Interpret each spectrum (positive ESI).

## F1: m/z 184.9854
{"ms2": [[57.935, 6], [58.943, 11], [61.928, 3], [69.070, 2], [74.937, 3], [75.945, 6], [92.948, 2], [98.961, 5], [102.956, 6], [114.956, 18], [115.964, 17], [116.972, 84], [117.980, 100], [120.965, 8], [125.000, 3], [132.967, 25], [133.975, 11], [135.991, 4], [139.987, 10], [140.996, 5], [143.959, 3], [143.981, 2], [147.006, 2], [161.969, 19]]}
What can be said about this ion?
Reads as inorganic or metal-containing ion. Estimated probability 0.80. Retention 425 s.

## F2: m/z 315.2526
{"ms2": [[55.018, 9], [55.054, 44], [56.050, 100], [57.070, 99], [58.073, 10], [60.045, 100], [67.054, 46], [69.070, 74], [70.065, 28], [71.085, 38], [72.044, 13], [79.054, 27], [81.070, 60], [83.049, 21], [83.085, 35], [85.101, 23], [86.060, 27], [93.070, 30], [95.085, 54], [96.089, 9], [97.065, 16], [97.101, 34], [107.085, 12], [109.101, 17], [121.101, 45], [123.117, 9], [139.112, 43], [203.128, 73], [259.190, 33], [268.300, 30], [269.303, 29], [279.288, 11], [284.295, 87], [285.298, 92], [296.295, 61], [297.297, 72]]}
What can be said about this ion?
Neutral losses: C4H8 to 259.190. Small ions: 139.112 C9H15O+, 123.117 C9H15+, 109.101 C8H13+, 107.085 C8H11+, 97.101 C7H13+, 97.065 C6H9O+, 95.085 C7H11+, 93.070 C7H9+, 86.060 C4H8NO+, 85.101 C6H13+, 83.085 C6H11+, 83.049 C5H7O+, 81.070 C6H9+, 79.054 C6H7+, 72.044 C3H6NO+, 71.085 C5H11+, 70.065 C4H8N+, 69.070 C5H9+, 67.054 C5H7+, 60.045 C2H6NO+, 57.070 C4H9+, 56.050 C3H6N+, 55.054 C4H7+, 55.018 C3H3O+. Possible markers: 70.065 (proline immonium). Retention 418 s.

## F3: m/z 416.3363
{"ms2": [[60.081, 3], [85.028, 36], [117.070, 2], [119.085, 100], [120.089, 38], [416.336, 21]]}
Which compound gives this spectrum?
Ion formula probably C23H46NO5+. This ion alone may not settle the call. Estimated probability 0.56. Retention 404 s.
Peak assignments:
416.336: precursor
119.085: C9H11+
85.028: C4H5O2+

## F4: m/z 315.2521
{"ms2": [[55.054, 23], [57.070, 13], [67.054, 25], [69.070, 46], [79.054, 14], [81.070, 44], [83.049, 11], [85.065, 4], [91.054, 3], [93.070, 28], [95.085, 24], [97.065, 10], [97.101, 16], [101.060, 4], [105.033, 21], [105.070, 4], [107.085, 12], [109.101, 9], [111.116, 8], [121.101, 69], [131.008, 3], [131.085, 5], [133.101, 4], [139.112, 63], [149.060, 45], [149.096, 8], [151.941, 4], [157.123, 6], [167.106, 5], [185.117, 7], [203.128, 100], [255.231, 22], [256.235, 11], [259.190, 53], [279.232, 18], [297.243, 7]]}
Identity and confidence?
Likely Dibutyl sebacate, CCCCOC(=O)CCCCCCCCC(=O)OCCCC (C18H34O4, [M+H]+). Likely class: Fatty Acyls. Estimated probability 0.88. Retention 407 s.
Ranked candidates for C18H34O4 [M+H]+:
Dibutyl sebacate, CCCCOC(=O)CCCCCCCCC(=O)OCCCC 0.88
not listed 0.12
Peak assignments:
297.243: C18H33O3+ (loss of H2O)
279.232: C18H31O2+ (loss of 2 H2O)
259.190: C14H27O4+ (*OC(=O)CCCCCCCCC(=O)OCCCC)
255.231: C16H31O2+ (loss of C2H4O2)
203.128: C10H19O4+
185.117: C10H17O3+
167.106: C10H15O2+
157.123: C9H17O2+ (*CCCCC(=O)OCCCC)
149.096: C10H13O+
139.112: C9H15O+
133.101: C10H13+
131.085: C10H11+
121.101: C9H13+
111.116: C8H15+
109.101: C8H13+
107.085: C8H11+
105.070: C8H9+
105.033: C7H5O+
101.060: C5H9O2+ (*C(=O)OCCCC)
97.101: C7H13+
97.065: C6H9O+
95.085: C7H11+
93.070: C7H9+
85.065: C5H9O+
83.049: C5H7O+
81.070: C6H9+
79.054: C6H7+
69.070: C5H9+
67.054: C5H7+
57.070: C4H9+ (*CCCC)
55.054: C4H7+

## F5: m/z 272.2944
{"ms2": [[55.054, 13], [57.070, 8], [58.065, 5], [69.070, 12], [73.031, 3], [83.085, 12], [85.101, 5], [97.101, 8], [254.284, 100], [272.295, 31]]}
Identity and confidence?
A weak lead: SPB 17:0;O, C17H37NO, [M+H]+. Estimated probability 0.80. Retention 404 s.
Peak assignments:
272.295: precursor
254.284: C17H36N+ (loss of H2O)
97.101: C7H13+
85.101: C6H13+
83.085: C6H11+
69.070: C5H9+
58.065: C3H8N+
57.070: C4H9+
55.054: C4H7+

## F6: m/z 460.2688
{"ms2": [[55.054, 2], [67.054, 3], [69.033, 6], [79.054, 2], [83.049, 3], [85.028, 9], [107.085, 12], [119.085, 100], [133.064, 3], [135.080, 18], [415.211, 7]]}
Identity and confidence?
Ion formula probably C26H38NO6+. This scan alone may not settle the call. Estimated probability 0.70. Retention 408 s.
Peak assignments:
415.211: C24H31O6+ (loss of C2H7N)
135.080: C9H11O+
119.085: C9H11+
107.085: C8H11+
85.028: C4H5O2+
69.033: C4H5O+

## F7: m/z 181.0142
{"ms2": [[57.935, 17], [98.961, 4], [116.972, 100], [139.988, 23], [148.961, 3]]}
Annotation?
Reads as inorganic or metal-containing ion. Estimated probability 0.80. Retention 409 s.

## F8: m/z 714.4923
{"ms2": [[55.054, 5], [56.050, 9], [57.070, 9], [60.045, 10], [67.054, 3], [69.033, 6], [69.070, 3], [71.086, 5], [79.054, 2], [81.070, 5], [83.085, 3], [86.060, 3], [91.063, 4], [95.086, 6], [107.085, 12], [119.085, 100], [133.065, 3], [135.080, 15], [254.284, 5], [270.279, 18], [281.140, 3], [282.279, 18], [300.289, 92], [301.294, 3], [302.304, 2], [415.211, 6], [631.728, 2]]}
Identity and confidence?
Ranked ion formulas (unconfirmed): C42H68NO8+ 0.62. If right, neutral C42H67NO8, [M+H]+. Under C42H68NO8+: assigned ions: 415.211 C24H31O6+, 300.289 C18H38NO2+, 282.279 C18H36NO+, 270.279 C17H36NO+, 254.284 C17H36N+, 135.080 C9H11O+, 119.085 C9H11+, 107.085 C8H11+, 95.086 C7H11+, 81.070 C6H9+, 71.086 C5H11+, 69.033 C4H5O+, 60.045 C2H6NO+, 57.070 C4H9+, 56.050 C3H6N+, 55.054 C4H7+. Retention 409 s.

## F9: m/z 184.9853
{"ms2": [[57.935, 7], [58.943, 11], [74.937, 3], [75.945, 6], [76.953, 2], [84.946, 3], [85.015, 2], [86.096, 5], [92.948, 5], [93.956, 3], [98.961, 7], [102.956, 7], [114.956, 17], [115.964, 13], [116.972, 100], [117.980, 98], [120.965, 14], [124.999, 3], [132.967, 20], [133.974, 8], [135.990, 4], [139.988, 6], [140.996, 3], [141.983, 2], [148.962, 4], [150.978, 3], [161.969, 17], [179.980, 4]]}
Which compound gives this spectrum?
Reads as inorganic or metal-containing ion. Estimated probability 0.80. Retention 408 s.

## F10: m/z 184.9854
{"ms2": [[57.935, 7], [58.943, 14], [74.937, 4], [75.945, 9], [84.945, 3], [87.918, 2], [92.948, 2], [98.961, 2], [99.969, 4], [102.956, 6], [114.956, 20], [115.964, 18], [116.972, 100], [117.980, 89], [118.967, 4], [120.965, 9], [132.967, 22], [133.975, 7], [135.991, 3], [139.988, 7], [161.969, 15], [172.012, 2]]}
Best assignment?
Reads as inorganic or metal-containing ion. Estimated probability 0.80. Retention 421 s.

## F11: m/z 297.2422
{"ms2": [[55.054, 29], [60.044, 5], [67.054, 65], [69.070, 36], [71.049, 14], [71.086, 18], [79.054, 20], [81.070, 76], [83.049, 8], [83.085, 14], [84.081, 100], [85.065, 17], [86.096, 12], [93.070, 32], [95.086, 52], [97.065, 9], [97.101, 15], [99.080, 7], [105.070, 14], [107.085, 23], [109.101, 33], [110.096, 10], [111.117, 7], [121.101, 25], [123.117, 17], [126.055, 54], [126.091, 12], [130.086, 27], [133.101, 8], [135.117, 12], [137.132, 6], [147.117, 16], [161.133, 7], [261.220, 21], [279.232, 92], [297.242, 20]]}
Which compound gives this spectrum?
Neutral losses: H2O to 279.232, 2 H2O to 261.220. Small ions: 137.132 C10H17+, 135.117 C10H15+, 123.117 C9H15+, 121.101 C9H13+, 111.117 C8H15+, 109.101 C8H13+, 107.085 C8H11+, 99.080 C6H11O+, 97.101 C7H13+, 97.065 C6H9O+, 95.086 C7H11+, 93.070 C7H9+, 86.096 C5H12N+, 85.065 C5H9O+, 84.081 C5H10N+, 83.085 C6H11+, 83.049 C5H7O+, 81.070 C6H9+, 79.054 C6H7+, 71.086 C5H11+, 71.049 C4H7O+, 69.070 C5H9+, 67.054 C5H7+, 60.044 C2H6NO+, 55.054 C4H7+. Possible markers: 84.081 (lysine or pipecolate immonium). Retention 407 s.

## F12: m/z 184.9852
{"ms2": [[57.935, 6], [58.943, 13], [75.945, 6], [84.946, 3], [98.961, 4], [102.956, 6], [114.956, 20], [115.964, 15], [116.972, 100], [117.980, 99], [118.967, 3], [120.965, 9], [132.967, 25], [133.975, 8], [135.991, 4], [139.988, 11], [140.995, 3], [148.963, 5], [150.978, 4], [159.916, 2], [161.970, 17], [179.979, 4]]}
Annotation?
Reads as inorganic or metal-containing ion. Estimated probability 0.80. Retention 405 s.

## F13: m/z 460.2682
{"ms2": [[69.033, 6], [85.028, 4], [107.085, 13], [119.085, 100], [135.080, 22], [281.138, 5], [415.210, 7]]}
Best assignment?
Ion formula probably C26H38NO6+. This scan alone may not settle the call. Estimated probability 0.68. Retention 404 s.
Peak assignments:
415.210: C24H31O6+ (loss of C2H7N)
281.138: C15H21O5+
135.080: C9H11O+
119.085: C9H11+
107.085: C8H11+
69.033: C4H5O+

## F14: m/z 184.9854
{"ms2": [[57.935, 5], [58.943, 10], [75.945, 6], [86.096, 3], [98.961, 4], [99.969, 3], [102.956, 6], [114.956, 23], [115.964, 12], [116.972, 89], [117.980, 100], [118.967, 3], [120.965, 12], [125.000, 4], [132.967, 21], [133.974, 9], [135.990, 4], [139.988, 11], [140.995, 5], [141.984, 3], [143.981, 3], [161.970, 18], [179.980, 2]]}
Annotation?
Reads as inorganic or metal-containing ion. Estimated probability 0.80. Retention 417 s.

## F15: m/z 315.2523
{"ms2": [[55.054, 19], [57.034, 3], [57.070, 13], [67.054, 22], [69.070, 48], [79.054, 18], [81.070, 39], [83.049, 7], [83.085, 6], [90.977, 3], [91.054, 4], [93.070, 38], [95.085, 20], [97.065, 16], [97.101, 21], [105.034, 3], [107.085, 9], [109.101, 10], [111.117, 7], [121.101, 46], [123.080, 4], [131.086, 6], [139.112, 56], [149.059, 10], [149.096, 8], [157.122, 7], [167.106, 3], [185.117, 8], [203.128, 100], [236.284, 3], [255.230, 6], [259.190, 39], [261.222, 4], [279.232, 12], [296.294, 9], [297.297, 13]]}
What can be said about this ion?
Likely Dibutyl sebacate, CCCCOC(=O)CCCCCCCCC(=O)OCCCC (C18H34O4, [M+H]+). Likely class: Fatty Acyls. Estimated probability 0.89. Retention 410 s.
Ranked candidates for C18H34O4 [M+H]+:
Dibutyl sebacate, CCCCOC(=O)CCCCCCCCC(=O)OCCCC 0.89
not listed 0.11
Peak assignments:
279.232: C18H31O2+ (loss of 2 H2O)
261.222: C18H29O+ (loss of 3 H2O)
259.190: C14H27O4+ (*OC(=O)CCCCCCCCC(=O)OCCCC)
203.128: C10H19O4+
185.117: C10H17O3+
157.122: C9H17O2+ (*CCCCC(=O)OCCCC)
149.096: C10H13O+
139.112: C9H15O+
131.086: C10H11+
121.101: C9H13+
111.117: C8H15+
109.101: C8H13+
107.085: C8H11+
97.101: C7H13+
97.065: C6H9O+
95.085: C7H11+
93.070: C7H9+
83.085: C6H11+
83.049: C5H7O+
81.070: C6H9+
79.054: C6H7+
69.070: C5H9+
67.054: C5H7+
57.070: C4H9+ (*CCCC)
55.054: C4H7+

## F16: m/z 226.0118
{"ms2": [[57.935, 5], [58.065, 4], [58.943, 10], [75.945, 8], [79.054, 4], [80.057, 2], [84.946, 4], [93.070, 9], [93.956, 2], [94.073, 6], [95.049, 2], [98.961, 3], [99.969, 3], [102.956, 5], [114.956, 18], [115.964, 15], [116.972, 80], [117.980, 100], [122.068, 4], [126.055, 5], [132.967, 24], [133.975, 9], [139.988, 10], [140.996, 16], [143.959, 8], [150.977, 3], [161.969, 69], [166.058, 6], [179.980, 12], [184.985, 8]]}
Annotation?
Reads as inorganic or metal-containing ion. Estimated probability 0.80. Retention 402 s.

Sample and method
Organism: Mus musculus
MS platform: Q Exactive
Study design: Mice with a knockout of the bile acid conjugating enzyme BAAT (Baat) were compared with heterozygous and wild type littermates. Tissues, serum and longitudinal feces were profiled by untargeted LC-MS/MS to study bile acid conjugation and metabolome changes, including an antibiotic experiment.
Material: feces
Genotype: Baat knockout
Extract: 70% methanol
Dataset: BAAT knockout mouse metabolome
Repository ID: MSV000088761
